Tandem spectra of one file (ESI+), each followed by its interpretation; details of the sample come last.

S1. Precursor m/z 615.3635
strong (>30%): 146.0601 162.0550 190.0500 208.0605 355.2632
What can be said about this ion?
Ion formula probably C34H51N2O8+. (p = 0.65). Eluted at 8.4 min.

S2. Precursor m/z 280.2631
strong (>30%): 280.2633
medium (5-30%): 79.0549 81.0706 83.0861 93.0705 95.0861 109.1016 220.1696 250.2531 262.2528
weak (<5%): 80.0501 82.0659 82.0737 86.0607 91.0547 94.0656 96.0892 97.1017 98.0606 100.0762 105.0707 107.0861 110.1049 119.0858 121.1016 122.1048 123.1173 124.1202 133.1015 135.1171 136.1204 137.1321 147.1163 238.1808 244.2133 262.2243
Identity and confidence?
The ion is C18H34NO+. (p = 0.98). Eluted at 8.4 min.

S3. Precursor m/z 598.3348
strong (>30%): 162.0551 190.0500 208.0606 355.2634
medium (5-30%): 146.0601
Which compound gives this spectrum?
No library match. Ranked ion formulas (unconfirmed): C27H53NO11P+ (score 0.67, explains 98%); C32H49NNaO8+ (score 0.08, explains 96%). If right, neutral C27H52NO11P, [M+H]+. Eluted at 8.4 min.

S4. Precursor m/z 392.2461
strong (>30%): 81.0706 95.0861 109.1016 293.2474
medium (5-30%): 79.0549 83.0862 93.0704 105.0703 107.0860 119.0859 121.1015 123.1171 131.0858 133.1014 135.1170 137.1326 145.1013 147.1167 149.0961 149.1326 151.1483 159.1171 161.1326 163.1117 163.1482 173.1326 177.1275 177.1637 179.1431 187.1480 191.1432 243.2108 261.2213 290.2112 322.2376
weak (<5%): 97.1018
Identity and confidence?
Ion formula probably C19H38NO5S+. (p = 0.76). Eluted at 8.4 min.

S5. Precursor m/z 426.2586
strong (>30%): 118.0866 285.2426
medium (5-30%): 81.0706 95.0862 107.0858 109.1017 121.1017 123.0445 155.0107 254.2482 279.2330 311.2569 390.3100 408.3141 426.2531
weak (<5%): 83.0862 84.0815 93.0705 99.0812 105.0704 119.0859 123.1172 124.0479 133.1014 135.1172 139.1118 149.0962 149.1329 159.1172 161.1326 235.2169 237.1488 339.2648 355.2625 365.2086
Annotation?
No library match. No confident formula. Small ions: 123.0445 C7H7O2+, 121.1017 C9H13+, 118.0866 C5H12NO2+, 109.1017 C8H13+, 107.0858 C8H11+, 95.0862 C7H11+, 81.0706 C6H9+. Eluted at 8.4 min.

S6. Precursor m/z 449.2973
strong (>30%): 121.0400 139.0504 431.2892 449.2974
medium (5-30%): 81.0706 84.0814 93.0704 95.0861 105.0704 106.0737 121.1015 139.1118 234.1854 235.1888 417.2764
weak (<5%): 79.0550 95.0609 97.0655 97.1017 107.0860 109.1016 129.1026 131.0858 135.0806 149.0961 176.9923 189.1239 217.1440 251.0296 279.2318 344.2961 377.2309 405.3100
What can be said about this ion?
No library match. No confident formula. Small ions: 139.0504 C6H7N2O2+, 121.1015 C9H13+, 105.0704 C8H9+, 95.0861 C7H11+, 93.0704 C7H9+, 84.0814 C5H10N+, 81.0706 C6H9+. Eluted at 8.5 min.

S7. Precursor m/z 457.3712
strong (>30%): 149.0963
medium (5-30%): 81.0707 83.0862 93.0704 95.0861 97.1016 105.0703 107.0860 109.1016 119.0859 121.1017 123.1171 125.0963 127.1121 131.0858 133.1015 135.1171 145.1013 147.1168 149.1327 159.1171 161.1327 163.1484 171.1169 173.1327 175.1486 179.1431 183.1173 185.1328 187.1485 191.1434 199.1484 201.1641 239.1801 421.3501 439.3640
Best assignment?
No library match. Ranked ion formulas (unconfirmed): C27H53O3S+ (score 0.58, explains 95%). If right, neutral C27H52O3S, [M+H]+. Neutral losses: 2 H2O to 421.3501. Small ions: 173.1327 C13H17+, 161.1327 C12H17+, 149.0963 C10H13O+, 127.1121 C8H15O+, 121.1017 C9H13+, 109.1016 C8H13+, 107.0860 C8H11+, 95.0861 C7H11+. Eluted at 8.5 min.

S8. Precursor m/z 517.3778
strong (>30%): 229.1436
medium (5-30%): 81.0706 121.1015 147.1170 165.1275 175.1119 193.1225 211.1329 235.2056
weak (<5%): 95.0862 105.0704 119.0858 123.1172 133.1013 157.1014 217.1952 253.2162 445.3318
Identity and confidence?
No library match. No confident formula. Small ions: 147.1170 C11H15+, 121.1015 C9H13+, 81.0706 C6H9+. Eluted at 8.6 min.

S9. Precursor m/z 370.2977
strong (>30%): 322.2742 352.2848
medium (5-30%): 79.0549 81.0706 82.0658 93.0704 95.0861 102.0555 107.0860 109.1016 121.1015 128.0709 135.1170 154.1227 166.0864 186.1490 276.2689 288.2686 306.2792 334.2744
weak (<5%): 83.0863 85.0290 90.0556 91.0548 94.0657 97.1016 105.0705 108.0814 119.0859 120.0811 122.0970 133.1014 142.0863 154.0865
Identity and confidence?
Ion formula probably C21H40NO4+. (p = 0.79). Eluted at 8.6 min.

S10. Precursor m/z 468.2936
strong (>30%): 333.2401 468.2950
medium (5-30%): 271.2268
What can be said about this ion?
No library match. Ranked ion formulas (unconfirmed): C23H43NNaO7+ (score 0.42, explains 100%). Eluted at 8.6 min.

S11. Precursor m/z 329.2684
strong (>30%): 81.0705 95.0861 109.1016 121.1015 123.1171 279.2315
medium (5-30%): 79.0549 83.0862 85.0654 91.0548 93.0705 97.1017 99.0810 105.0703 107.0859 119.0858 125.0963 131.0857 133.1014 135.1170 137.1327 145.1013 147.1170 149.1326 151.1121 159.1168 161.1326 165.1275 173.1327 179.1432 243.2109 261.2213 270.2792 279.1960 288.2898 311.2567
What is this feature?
Tentatively the lipid FA 18:1;O2 methyl ester (C19H36O4, [M+H]+). (p = 0.58). Eluted at 8.6 min.

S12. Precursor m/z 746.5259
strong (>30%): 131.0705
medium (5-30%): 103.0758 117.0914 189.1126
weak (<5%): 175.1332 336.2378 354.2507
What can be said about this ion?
Likely formula C36H72O14 ([M+NH4]+, ion C36H76NO14+). (p = 0.74). Eluted at 8.6 min.
Chance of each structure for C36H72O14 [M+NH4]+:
CC(O)COC(C)COC(C)COC(C)COC(C)COC(C)COC(C)COC(C)COC(C)COC(C)COC(C)COC(C)C(=O)O (in silico): 10%
CC(O)COC(C)COC(C)COC(C)COC(C)COC(C)COC(C)COC(C)COC(C)COC(C)COC(C)COCCC(=O)O: 5%
not listed: 85%

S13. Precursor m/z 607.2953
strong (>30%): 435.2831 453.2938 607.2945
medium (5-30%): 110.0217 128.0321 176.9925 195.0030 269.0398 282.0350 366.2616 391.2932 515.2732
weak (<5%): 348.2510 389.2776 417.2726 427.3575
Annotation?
Ion formula probably C25H49N2NaO11P+. (p = 0.70). Eluted at 8.7 min.

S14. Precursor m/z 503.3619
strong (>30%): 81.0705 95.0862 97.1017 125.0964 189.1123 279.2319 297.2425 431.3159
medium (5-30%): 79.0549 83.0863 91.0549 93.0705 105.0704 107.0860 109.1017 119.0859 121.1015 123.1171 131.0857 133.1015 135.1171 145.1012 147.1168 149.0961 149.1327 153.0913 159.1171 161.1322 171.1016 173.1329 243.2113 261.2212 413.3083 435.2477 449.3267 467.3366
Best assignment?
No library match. No confident formula. Small ions: 135.1171 C10H15+, 125.0964 C8H13O+, 121.1015 C9H13+, 109.1017 C8H13+, 107.0860 C8H11+, 97.1017 C7H13+, 95.0862 C7H11+, 81.0705 C6H9+. Eluted at 8.7 min.

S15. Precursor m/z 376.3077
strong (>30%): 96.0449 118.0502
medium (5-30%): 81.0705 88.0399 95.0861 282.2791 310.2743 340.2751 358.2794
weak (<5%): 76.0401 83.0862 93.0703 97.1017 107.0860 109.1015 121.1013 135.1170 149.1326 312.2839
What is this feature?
Ion formula probably C20H42NO5+. This scan alone may not settle the call. (p = 0.66). Eluted at 8.7 min.
Chance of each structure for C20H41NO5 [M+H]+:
CCCCCCCCCCCCCCC(O)C(O)C(CO)NCC(=O)O (in silico): 12%
not listed: 88%

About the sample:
Organism: Mus musculus
Acquired on: Q Exactive
Preparation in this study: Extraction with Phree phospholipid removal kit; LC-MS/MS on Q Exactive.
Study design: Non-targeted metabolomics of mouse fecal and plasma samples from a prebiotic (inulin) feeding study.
Sample: treatment: inulin prebiotic; extract: Phree phospholipid removal kit; material: feces
Data set: Plasma and Fecal Samples
Keywords: metabolomics, plasma
